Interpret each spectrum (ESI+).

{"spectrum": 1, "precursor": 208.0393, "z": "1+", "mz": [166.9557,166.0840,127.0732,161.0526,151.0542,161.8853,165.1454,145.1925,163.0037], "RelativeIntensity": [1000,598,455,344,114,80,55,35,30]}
Reads as inorganic or metal-containing ion. This scan alone may not settle the call. Confidence 0.77. tR 17.8 min.

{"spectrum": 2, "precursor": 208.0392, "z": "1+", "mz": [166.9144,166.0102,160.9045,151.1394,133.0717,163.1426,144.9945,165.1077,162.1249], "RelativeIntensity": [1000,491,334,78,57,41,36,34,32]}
Reads as inorganic or metal-containing ion. This scan alone may not settle the call. Confidence 0.78. tR 18.4 min.

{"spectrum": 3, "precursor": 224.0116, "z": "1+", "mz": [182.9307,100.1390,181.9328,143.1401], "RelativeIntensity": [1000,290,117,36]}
Reads as inorganic or metal-containing ion. This scan alone may not settle the call. Confidence 0.77. tR 18.8 min.

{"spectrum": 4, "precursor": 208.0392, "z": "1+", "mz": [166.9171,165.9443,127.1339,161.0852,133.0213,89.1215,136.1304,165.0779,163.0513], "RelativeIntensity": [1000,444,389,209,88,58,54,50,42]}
Reads as inorganic or metal-containing ion. This scan alone may not settle the call. Confidence 0.78. tR 18.8 min.

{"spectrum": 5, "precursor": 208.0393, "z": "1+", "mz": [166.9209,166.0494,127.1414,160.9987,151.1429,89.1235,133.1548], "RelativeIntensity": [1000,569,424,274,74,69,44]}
Reads as inorganic or metal-containing ion. This scan alone may not settle the call. Confidence 0.78. tR 19.1 min.

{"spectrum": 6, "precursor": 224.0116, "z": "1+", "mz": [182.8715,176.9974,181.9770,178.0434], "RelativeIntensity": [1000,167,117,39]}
Reads as inorganic or metal-containing ion. This scan alone may not settle the call. Confidence 0.69. tR 19.6 min.

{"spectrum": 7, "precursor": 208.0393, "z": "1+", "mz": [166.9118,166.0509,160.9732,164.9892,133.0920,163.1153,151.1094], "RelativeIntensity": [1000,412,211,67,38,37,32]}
Reads as inorganic or metal-containing ion. This scan alone may not settle the call. Confidence 0.66. tR 19.7 min.

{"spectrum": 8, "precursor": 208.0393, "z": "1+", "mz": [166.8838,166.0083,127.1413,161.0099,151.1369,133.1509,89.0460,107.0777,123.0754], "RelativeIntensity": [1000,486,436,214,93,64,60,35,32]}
Reads as inorganic or metal-containing ion. This scan alone may not settle the call. Confidence 0.78. tR 20.4 min.

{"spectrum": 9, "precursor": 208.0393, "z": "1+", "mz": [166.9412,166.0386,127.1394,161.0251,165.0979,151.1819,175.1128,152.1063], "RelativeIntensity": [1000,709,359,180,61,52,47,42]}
Reads as inorganic or metal-containing ion. This scan alone may not settle the call. Confidence 0.78. tR 21.2 min.

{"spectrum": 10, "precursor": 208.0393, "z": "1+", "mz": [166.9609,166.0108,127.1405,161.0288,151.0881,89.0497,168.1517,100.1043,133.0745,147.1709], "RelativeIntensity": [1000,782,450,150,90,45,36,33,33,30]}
Reads as inorganic or metal-containing ion. This scan alone may not settle the call. Confidence 0.78. tR 22.3 min.

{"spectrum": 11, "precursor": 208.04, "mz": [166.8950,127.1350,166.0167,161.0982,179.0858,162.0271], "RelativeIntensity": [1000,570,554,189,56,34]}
Reads as inorganic or metal-containing ion. This scan alone may not settle the call. Confidence 0.78. tR 22.9 min.

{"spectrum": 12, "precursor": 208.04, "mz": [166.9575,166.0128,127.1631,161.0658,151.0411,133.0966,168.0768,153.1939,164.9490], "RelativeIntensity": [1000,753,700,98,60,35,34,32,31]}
Reads as inorganic or metal-containing ion. This scan alone may not settle the call. Confidence 0.78. tR 24.1 min.

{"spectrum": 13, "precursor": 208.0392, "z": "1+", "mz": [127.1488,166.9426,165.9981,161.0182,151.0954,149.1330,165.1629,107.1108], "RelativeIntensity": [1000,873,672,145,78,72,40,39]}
Reads as inorganic or metal-containing ion. This scan alone may not settle the call. Confidence 0.77. tR 24.7 min.

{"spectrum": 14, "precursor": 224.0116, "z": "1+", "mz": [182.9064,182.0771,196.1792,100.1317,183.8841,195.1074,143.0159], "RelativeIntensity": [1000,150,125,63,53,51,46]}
Reads as inorganic or metal-containing ion. This scan alone may not settle the call. Confidence 0.67. tR 25.2 min.

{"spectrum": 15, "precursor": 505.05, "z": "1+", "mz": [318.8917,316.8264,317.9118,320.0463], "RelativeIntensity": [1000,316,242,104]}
Reads as inorganic or metal-containing ion. Confidence 0.65. tR 26.4 min.

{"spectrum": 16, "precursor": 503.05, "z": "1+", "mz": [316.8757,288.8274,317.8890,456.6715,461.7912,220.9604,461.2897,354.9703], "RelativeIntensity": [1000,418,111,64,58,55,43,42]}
Reads as inorganic or metal-containing ion. Confidence 0.65. tR 34.6 min.

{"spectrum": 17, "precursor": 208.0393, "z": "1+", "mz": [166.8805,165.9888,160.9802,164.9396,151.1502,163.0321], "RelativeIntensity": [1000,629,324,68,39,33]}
Reads as inorganic or metal-containing ion. This scan alone may not settle the call. Confidence 0.71. tR 34.9 min.

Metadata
Species: Thalassiosira pseudonana
Instrument: Thermo Scientific LTQ FT Ultra
Study design: The study characterizes dissolved organic matter produced by the diatom Thalassiosira pseudonana using untargeted metabolomics. It profiles both intracellular (endo) and extracellular (exo) metabolites.
Preparation in this study: Extracts reconstituted in 90:10 water:acetonitrile; reverse-phase Synergi Fusion-RP column; LTQ FT Ultra, ESI positive, m/z 100-1000.
Extract: 90:10 water:acetonitrile
Method: reverse phase LC, LTQ FT Ultra, ESI positive
Title: MetaboLights MTBLS144 - GNPS Dissolved organic matter produced by Thalassiosira pseudonana
